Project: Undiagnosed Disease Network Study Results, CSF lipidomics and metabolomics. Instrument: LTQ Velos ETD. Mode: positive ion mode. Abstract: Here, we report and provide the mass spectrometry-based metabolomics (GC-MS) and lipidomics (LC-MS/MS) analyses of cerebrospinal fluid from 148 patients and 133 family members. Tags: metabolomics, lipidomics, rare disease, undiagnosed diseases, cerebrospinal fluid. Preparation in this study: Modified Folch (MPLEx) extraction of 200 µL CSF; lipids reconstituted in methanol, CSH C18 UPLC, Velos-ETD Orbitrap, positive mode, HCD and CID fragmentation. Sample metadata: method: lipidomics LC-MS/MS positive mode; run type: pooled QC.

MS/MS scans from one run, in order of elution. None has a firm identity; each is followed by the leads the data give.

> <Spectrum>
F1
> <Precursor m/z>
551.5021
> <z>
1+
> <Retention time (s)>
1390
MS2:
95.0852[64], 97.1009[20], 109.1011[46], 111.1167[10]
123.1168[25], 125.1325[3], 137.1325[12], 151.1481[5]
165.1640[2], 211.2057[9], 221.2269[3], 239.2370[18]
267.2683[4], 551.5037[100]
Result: Composition C35H67O4+; not identified further. Class: Glycerolipids. (p = 1.00).
Peak formulas, by exact mass: 551.5037 = precursor; 267.2683 = C18H35O+; 239.2370 = C16H31O+; 221.2269 = C16H29+; 211.2057 = C14H27O+; 151.1481 = C11H19+; 137.1325 = C10H17+; 125.1325 = C9H17+; 123.1168 = C9H15+; 111.1167 = C8H15+; 109.1011 = C8H13+; 97.1009 = C7H13+; 95.0852 = C7H11+

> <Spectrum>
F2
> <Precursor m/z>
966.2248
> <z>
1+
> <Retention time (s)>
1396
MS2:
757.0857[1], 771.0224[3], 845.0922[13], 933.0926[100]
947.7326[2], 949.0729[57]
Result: Likely siloxane background ion. A better scan would help confirm this. (p = 0.93)

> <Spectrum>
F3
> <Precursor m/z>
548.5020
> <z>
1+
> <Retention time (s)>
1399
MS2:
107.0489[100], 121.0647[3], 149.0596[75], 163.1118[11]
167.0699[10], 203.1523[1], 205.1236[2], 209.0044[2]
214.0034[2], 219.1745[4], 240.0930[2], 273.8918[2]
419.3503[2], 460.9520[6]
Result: Likely Irganox 1076, CCCCCCCCCCCCCCCCCCOC(=O)CCc1cc(C(C)(C)C)c(O)c(C(C)(C)C)c1 or a close isomer (C35H62O3, [M+NH4]+). Class: Fatty Acyls. (p = 0.81).
Possible structures for C35H62O3 [M+NH4]+ (probability): Irganox 1076, CCCCCCCCCCCCCCCCCCOC(=O)CCc1cc(C(C)(C)C)c(O)c(C(C)(C)C)c1: 81%; something else: 19%
Peak formulas, by exact mass: 219.1745 = C15H23O+; 167.0699 = C9H11O3+; 163.1118 = C11H15O+; 149.0596 = C9H9O2+; 107.0489 = C7H7O+

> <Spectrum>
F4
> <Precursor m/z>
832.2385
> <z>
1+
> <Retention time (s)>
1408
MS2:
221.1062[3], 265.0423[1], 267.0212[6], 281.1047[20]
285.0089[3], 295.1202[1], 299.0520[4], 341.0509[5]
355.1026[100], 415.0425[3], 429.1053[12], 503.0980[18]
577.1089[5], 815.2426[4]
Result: Likely siloxane background ion. A better scan would help confirm this. (p = 0.93)

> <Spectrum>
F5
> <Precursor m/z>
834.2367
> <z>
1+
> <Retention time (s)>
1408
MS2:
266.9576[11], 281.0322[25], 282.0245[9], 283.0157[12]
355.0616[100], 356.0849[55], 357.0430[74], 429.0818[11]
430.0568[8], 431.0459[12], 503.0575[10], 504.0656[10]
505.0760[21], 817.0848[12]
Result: Likely siloxane background ion. A better scan would help confirm this. (p = 0.93)

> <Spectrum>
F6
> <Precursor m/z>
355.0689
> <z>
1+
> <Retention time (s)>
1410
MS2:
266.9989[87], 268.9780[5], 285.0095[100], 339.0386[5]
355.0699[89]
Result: Likely siloxane background ion. (p = 0.95)

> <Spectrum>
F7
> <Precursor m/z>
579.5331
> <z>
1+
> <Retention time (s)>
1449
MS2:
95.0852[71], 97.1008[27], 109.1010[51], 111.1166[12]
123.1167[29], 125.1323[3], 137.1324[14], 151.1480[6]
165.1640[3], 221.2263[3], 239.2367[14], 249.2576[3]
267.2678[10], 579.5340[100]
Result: Best ion formula, uncertain: C37H71O4+. A better scan would help confirm this. (p = 0.71).
Peak formulas, by exact mass: 579.5340 = precursor; 267.2678 = C18H35O+; 249.2576 = C18H33+; 239.2367 = C16H31O+; 221.2263 = C16H29+; 165.1640 = C12H21+; 151.1480 = C11H19+; 137.1324 = C10H17+; 125.1323 = C9H17+; 123.1167 = C9H15+; 111.1166 = C8H15+; 109.1010 = C8H13+; 97.1008 = C7H13+; 95.0852 = C7H11+

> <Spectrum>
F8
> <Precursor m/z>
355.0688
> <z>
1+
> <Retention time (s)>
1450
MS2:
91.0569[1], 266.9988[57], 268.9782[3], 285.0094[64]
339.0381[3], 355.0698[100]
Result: Likely siloxane background ion. (p = 0.95)

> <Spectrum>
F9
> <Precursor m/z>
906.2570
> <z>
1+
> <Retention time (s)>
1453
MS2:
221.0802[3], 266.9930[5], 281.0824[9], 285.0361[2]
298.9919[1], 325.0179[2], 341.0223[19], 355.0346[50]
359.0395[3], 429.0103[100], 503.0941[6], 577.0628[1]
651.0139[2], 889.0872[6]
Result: Likely siloxane background ion. A better scan would help confirm this. (p = 0.93)

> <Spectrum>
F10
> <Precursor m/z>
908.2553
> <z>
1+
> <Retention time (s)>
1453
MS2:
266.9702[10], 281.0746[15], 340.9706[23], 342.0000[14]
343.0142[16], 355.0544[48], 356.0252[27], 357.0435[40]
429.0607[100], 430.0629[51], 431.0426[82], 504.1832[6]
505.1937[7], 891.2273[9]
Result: Likely siloxane background ion. A better scan would help confirm this. (p = 0.93)

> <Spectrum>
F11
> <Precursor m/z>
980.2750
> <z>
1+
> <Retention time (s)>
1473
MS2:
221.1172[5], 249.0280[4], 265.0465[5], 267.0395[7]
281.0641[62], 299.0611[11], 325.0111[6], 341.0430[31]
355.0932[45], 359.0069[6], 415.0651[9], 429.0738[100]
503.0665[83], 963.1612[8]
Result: Likely siloxane background ion. A better scan would help confirm this. (p = 0.93)

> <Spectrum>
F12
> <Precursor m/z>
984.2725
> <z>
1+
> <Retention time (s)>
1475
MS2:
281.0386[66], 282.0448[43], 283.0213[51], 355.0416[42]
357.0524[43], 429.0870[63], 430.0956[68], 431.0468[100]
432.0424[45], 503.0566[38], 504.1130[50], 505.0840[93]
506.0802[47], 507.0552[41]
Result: Likely siloxane background ion. A better scan would help confirm this. (p = 0.93)

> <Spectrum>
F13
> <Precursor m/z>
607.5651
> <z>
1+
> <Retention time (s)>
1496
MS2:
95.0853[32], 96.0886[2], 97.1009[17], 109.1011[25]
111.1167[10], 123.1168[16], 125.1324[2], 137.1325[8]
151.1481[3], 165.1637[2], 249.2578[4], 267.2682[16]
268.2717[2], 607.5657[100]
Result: Composition C39H75O4+; not identified further. Class: Glycerolipids. (p = 1.00).
Peak formulas, by exact mass: 607.5657 = precursor; 267.2682 = C18H35O+; 249.2578 = C18H33+; 165.1637 = C12H21+; 151.1481 = C11H19+; 137.1325 = C10H17+; 125.1324 = C9H17+; 123.1168 = C9H15+; 111.1167 = C8H15+; 109.1011 = C8H13+; 97.1009 = C7H13+; 95.0853 = C7H11+

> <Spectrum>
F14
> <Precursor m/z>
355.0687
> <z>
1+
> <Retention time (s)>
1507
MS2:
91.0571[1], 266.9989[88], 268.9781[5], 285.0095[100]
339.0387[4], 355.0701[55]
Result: Likely siloxane background ion. (p = 0.95)

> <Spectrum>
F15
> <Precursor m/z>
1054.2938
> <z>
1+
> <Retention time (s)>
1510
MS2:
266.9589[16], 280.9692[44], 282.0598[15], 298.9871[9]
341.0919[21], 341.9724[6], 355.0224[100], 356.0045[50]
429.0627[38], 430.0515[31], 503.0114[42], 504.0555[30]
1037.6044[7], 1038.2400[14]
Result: Likely siloxane background ion. A better scan would help confirm this. (p = 0.93)

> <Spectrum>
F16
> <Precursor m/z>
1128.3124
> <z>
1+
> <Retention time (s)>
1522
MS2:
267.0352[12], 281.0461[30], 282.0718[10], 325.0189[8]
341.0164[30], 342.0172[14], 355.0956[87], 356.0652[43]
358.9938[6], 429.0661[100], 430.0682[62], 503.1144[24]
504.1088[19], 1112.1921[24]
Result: Likely siloxane background ion. A better scan would help confirm this. (p = 0.93)

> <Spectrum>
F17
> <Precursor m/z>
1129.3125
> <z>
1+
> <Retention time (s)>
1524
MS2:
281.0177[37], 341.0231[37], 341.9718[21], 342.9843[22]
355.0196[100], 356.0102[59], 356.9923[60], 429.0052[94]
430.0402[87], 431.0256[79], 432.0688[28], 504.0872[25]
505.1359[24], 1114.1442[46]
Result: Likely siloxane background ion. A better scan would help confirm this. (p = 0.93)

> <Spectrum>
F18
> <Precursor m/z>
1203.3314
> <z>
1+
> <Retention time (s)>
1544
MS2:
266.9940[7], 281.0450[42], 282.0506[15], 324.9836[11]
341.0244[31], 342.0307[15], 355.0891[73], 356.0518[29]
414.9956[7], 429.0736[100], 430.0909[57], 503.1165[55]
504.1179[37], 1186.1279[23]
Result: Likely siloxane background ion. A better scan would help confirm this. (p = 0.93)

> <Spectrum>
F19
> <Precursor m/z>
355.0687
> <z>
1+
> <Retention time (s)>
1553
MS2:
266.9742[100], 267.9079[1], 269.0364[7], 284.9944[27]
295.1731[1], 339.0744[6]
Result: Likely siloxane background ion. A better scan would help confirm this. (p = 0.93)

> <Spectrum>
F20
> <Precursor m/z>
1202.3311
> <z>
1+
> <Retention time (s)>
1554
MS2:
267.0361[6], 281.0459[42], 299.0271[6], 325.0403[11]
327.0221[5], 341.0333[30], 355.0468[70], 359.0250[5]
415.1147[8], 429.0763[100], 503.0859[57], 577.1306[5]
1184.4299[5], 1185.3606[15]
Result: Likely siloxane background ion. A better scan would help confirm this. (p = 0.93)

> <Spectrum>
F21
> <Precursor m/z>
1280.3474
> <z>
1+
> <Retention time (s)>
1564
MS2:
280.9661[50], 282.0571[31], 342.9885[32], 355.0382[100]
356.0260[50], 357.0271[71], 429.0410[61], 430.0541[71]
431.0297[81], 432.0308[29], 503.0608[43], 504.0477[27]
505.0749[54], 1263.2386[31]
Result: Likely siloxane background ion. A better scan would help confirm this. (p = 0.93)

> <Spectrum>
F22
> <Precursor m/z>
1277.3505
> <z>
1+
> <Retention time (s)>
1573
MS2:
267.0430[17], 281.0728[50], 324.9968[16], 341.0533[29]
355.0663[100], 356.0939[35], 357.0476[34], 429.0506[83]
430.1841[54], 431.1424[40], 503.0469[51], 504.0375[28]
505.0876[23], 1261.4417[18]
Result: Likely siloxane background ion. A better scan would help confirm this. (p = 0.93)

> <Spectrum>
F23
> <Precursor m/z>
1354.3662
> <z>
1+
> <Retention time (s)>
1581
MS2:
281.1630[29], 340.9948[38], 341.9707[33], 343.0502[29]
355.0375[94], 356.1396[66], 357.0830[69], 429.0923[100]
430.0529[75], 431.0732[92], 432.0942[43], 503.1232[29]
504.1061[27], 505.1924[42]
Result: Likely siloxane background ion. A better scan would help confirm this. (p = 0.93)

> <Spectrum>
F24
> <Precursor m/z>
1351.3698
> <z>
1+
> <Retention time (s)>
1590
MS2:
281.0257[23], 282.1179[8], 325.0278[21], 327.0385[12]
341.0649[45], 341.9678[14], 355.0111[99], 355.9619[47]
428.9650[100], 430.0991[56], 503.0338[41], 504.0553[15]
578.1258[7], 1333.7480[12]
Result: Likely siloxane background ion. A better scan would help confirm this. (p = 0.93)

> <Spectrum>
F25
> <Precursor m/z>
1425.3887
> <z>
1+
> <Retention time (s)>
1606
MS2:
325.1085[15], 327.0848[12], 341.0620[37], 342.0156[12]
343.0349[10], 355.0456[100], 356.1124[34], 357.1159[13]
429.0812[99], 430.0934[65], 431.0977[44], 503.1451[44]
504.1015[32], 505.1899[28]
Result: Likely siloxane background ion. A better scan would help confirm this. (p = 0.93)

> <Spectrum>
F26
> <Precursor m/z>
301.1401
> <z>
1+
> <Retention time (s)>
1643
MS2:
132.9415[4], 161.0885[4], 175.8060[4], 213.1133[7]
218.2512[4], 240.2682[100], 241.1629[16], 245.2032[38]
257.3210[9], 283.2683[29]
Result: Best ion formula, uncertain: C16H22NaO4+. A better scan would help confirm this.

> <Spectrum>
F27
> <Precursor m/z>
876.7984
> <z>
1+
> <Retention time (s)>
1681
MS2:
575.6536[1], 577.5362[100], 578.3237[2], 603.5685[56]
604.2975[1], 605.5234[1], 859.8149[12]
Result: Best ion formula, uncertain: C55H106NO6+. A better scan would help confirm this.

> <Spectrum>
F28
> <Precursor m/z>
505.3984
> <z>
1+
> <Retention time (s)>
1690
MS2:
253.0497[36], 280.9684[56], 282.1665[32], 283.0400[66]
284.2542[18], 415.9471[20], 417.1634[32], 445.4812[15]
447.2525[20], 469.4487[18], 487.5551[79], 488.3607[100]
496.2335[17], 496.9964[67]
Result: Best ion formula, uncertain: C30H53N2O4+. A better scan would help confirm this. Some main peaks are unassigned, so the spectrum may be mixed.

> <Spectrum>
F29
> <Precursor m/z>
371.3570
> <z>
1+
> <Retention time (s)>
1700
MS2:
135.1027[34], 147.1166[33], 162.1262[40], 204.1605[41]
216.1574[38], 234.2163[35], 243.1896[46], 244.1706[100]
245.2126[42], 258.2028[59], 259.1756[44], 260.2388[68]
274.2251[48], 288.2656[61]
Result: Best ion formula, uncertain: C27H45+. The selected precursor is its M+2 isotope peak.
